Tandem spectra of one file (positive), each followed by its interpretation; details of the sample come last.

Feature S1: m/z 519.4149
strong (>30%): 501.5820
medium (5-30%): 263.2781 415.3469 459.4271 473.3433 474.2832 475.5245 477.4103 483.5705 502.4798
Ion formula probably C31H55N2O4+. A better scan would help confirm this. Much of the strong signal is not assigned to this ion. Retention time: 2909 s.

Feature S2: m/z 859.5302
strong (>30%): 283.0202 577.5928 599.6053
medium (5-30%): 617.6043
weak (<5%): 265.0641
A weak lead: PI 34:1, C43H81O13P, [M+Na]+. A better scan would help confirm this. Estimated probability 0.62. Retention time: 2910 s.
Peaks: 577.5928: C39H77O2+

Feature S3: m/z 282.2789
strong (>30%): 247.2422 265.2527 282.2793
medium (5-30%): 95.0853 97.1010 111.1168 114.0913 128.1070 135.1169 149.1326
A weak lead: FA 18:1 amide, C18H35NO, [M+H]+. Estimated probability 0.61. Retention time: 2911 s.
Peaks: 282.2793: precursor; 265.2527: C18H33O+ (NH3 lost); 247.2422: C18H31+ (H2O + NH3 lost); 149.1326: C11H17+; 135.1169: C10H15+; 128.1070: C7H14NO+; 114.0913: C6H12NO+; 111.1168: C8H15+; 97.1010: C7H13+; 95.0853: C7H11+

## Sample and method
Sample origin: Homo sapiens
MS platform: LTQ Orbitrap Velos
Material: Calu-3 2B4 cells
Time: 0 hours
Treatment: MERS-CoV expressing RFP infection
Method: lipidomics, positive mode
Study: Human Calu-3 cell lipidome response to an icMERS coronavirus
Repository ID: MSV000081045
